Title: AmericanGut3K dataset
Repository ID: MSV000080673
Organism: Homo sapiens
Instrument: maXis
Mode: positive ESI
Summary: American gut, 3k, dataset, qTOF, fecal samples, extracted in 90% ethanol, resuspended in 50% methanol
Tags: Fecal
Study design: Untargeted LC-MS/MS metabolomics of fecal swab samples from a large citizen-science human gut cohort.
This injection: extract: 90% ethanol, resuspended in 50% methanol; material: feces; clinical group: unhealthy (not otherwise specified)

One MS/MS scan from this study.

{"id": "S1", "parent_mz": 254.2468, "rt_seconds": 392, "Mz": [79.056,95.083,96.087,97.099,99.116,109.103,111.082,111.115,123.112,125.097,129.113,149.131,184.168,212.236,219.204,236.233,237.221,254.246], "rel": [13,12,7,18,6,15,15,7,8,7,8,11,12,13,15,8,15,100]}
Ion formula probably C16H32NO+.
